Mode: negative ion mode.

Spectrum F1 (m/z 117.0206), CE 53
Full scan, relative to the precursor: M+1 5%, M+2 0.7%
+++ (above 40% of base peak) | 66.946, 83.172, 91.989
Tentative composition C5HN4-. This ion alone may not settle the call. Much of the strong signal is not assigned to this ion. Observed at 4.5 min.

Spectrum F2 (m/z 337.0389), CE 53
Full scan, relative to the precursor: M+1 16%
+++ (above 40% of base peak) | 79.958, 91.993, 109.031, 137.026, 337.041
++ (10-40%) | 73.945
Ion formula C15H13O7S-; adduct and structure open. This scan alone may not settle the call. Observed at 4.6 min.

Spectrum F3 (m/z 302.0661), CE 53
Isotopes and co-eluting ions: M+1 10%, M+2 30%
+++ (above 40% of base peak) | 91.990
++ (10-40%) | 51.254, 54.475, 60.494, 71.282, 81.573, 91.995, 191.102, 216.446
Tentative composition C10H13ClN5O4-. Much of the strong signal is not assigned to this ion. Observed at 4.4 min.

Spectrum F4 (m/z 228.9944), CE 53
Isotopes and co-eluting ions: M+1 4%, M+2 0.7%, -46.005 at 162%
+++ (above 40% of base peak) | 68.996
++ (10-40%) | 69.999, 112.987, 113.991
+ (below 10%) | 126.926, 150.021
Ion formula C4H3F6O4-; adduct and structure open. Likely class: Organooxygen compounds. This scan alone may not settle the call. Confidence 0.97. Observed at 4.3 min.
Annotated peaks: 68.996 = CF3- (loss of C3H3F3O4)

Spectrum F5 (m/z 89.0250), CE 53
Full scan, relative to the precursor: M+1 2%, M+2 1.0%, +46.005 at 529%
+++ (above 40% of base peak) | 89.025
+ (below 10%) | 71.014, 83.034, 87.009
Ion C3H5O3-, likely [M-H]- of C3H6O3; structure open. Confidence 0.89. Observed at 4.5 min.
Annotated peaks: 71.014 = C3H3O2- (loss of H2O); 89.025 = C3H5O3- precursor
Ranked candidates for C3H6O3 [M-H]-: Dihydroxyacetone, O=C(CO)CO, p=0.22; Lactic acid, CC(O)C(=O)O, p=0.12; 1,1-dihydroxypropan-2-one, CC(=O)C(O)O, p=0.07; Glyceraldehyde, O=CC(O)CO, p=0.05; not listed, p=0.54

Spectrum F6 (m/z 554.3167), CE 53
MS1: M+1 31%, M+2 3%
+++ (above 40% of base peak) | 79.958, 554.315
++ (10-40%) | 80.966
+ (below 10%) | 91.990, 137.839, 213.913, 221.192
Ion C29H48NO7S-, likely [M-H]- of C29H49NO7S; structure open. Likely class: Steroids and steroid derivatives. This scan alone may not settle the call. Confidence 0.84. Observed at 4.5 min.
Annotated peaks: 80.966 = HO3S-; 221.192 = C15H25O-; 554.315 = C29H48NO7S- precursor

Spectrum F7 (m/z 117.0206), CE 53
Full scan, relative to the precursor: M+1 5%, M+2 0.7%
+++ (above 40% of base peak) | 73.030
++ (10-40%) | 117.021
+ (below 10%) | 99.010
Tentative composition C5HN4-. This ion alone may not settle the call. Observed at 4.5 min.

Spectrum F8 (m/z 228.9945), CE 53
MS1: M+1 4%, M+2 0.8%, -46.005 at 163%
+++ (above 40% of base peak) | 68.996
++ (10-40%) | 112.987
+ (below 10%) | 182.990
Tentative composition C4H3F6O4-. Confidence 0.84. Observed at 4.3 min.
Annotated peaks: 68.996 = CF3- (loss of C3H3F3O4); 182.990 = C3HF6O2- (loss of CH2O2)

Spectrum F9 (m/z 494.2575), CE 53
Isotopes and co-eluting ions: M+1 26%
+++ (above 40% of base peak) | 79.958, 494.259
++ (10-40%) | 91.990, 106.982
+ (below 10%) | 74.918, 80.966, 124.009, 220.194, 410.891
Ion C26H40NO6S-, likely [M-H]- of C26H41NO6S; structure open. Likely class: Steroids and steroid derivatives. Confidence 0.87. Observed at 4.3 min.
Annotated peaks: 80.966 = HO3S-; 494.259 = C26H40NO6S- precursor
Ranked candidates for C26H41NO6S [M-H]-: CC(=CCC(=O)NCCS(=O)(=O)O)C1CCC2C3C(O)CC4CC(=O)CCC4(C)C3CCC12C, p=0.06; CC(CCC(=O)NCCS(=O)(=O)O)C1CCC2C3C=CC4CC(=O)CCC4(C)C3CC(O)C12C (in silico), p=0.04; not listed, p=0.90

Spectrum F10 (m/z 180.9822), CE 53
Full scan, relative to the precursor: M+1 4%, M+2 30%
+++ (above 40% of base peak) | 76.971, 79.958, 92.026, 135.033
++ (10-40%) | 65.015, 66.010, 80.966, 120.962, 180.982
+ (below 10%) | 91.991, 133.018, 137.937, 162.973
Reads as inorganic or metal-containing ion. This scan alone may not settle the call. Confidence 0.78. Observed at 4.5 min.

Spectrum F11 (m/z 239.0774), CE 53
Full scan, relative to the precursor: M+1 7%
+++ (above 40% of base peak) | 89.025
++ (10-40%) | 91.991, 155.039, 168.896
Tentative composition C8H15O8-. Confidence 0.73. Observed at 4.7 min.
Annotated peaks: 89.025 = C3H5O3- (loss of C5H10O5)
Ranked candidates for C8H16O8 [M-H]-: glycero-galacto-Octulose, OCC(O)C1OC(O)(CO)C(O)C(O)C1O, p=0.12; not listed, p=0.88

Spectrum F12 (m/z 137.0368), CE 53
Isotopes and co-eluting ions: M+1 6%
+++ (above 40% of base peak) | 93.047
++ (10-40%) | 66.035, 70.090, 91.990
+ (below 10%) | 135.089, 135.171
Precursor loses CO2 to 93.047. Small ions: 66.035 C4H4N-. Observed at 4.4 min.

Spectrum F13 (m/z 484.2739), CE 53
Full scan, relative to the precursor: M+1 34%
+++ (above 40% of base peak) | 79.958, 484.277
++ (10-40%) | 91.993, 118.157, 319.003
Tentatively CC(CC(=O)NCCS(=O)(=O)O)C1CCC2C3C(O)CC4CC(O)CCC4(C)C3CCC12C or a related isomer (C25H43NO6S, [M-H]-). This scan alone may not settle the call. Confidence 0.67. Observed at 4.2 min.
Ranked candidates for C25H43NO6S [M-H]-: CC(CC(=O)NCCS(=O)(=O)O)C1CCC2C3C(O)CC4CC(O)CCC4(C)C3CCC12C, p=0.10; CC12CCC(O)CC1CCC1C2CC(O)C2(C)C(CCCC(=O)NCCS(=O)(=O)O)CCC12, p=0.04; not listed, p=0.86

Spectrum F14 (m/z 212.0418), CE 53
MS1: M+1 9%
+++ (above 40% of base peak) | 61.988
Tentative formulas, best first: C6H14NO3S2- (score 0.28, explains 58%). Observed at 4.6 min.

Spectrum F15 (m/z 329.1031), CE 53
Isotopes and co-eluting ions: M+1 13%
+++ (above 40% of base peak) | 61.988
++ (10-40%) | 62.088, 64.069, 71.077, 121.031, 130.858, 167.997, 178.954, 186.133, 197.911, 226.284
Tentative composition C18H17O6-. This scan alone may not settle the call. Much of the strong signal is not assigned to this ion. Observed at 4.4 min.

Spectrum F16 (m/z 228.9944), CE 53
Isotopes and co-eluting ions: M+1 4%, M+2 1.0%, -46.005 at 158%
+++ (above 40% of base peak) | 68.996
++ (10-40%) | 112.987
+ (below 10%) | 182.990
Tentative composition C4H3F6O4-. Confidence 0.84. Observed at 4.7 min.
Annotated peaks: 68.996 = CF3- (loss of C3H3F3O4); 182.990 = C3HF6O2- (loss of CH2O2)

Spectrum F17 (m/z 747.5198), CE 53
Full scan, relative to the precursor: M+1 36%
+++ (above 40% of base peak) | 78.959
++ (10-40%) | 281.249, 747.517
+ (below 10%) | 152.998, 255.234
Likely the lipid PA 36:1 (C39H75O8P, [M+HCOO]-). This scan alone may not settle the call. Confidence 0.75. Observed at 4.5 min.
Annotated peaks: 78.959 = O3P-; 255.234 = C16H31O2-; 281.249 = C18H33O2-; 747.517 = C40H76O10P- precursor

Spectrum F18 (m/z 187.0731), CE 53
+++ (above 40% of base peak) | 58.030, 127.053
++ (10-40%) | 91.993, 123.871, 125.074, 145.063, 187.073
Tentative composition C7H11N2O4-. Much of the strong signal is not assigned to this ion. The spectrum may be mixed. Observed at 4.7 min.

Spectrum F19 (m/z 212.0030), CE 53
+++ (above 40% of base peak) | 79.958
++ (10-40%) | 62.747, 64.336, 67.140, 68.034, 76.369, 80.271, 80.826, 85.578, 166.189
Reads as inorganic or metal-containing ion. This scan alone may not settle the call. Confidence 0.78. Observed at 4.2 min.

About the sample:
Species: Mus musculus
MS platform: Thermo Q Exactive Orbitrap
Preparation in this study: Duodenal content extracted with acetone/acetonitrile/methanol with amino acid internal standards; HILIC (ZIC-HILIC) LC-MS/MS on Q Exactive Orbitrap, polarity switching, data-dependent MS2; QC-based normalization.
Sample: material: duodenum intestinal content; time: 4 h after injection; treatment: vehicle (saline); treatment group: Vehicle; sample source: Intestinal content
Dataset: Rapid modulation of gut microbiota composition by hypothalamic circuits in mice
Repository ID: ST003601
